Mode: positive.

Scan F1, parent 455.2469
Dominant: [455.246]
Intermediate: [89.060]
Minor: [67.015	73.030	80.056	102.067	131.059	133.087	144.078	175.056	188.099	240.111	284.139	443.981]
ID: No formula scored well. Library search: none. Observed at 12.6 min.

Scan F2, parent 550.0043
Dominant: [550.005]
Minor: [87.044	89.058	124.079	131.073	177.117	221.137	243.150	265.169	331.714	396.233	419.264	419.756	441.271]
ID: No formula scored well. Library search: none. Observed at 12.5 min.

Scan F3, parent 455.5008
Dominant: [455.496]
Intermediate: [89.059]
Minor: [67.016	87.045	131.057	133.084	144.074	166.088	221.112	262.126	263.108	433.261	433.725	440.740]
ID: No formula scored well. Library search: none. Observed at 12.6 min.

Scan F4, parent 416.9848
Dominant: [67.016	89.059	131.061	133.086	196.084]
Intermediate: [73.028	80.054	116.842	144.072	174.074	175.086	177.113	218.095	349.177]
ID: No formula scored well. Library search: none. Observed at 12.4 min.

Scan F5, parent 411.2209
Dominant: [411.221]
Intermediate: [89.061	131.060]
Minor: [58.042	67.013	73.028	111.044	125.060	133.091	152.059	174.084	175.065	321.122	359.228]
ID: No formula scored well. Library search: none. Observed at 12.3 min.

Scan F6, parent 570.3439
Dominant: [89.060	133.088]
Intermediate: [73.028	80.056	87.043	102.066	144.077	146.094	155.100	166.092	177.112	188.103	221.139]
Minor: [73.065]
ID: No formula scored well. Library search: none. Observed at 12.5 min.

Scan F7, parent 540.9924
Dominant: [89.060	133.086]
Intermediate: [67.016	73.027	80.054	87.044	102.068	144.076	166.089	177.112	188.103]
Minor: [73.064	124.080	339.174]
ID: No formula scored well. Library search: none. Observed at 12.4 min.

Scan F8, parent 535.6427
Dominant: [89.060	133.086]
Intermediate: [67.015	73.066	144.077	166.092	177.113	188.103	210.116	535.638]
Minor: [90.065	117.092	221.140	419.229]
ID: No formula scored well. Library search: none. Observed at 12.3 min.

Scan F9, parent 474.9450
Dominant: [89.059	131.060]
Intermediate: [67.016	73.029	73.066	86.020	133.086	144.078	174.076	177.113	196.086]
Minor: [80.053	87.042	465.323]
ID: No formula scored well. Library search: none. Observed at 12.0 min.

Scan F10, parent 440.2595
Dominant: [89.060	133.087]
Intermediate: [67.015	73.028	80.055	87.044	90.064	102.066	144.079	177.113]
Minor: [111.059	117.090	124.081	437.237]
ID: No formula scored well. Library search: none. Observed at 12.6 min.

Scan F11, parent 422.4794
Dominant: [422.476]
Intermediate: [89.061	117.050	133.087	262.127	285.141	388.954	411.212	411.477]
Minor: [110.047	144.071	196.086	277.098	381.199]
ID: No formula scored well. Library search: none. Observed at 12.4 min.

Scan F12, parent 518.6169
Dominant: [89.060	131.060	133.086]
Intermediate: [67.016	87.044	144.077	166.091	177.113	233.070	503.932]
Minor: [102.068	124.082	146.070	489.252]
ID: No formula scored well. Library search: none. Observed at 12.2 min.

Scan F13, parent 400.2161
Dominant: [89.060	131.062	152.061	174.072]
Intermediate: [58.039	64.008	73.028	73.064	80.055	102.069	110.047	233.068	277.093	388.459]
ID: No formula scored well. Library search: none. Observed at 12.3 min.

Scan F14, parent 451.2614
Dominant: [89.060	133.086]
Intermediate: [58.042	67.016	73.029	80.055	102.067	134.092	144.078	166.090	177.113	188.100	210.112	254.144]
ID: No formula scored well. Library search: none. Observed at 12.6 min.

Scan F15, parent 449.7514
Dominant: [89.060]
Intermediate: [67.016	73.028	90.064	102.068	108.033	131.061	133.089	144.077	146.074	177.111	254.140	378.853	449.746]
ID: No formula scored well. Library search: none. Observed at 12.6 min.

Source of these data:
Source: Mus musculus
Instrument: 6545 Q-TOF LC/MS
Sample: material: bronchoalveolar lavage fluid; latitude and longitude as deposited: 40.00 N, 83.02 W; treatment: IL-10 engineered extracellular vesicles; health: ARDS (acute respiratory distress syndrome); extract: chloroform-methanol-water (1:3:1)
Study: Untargeted metabolomics of mice BALF (treatment of ARDS with EVs)
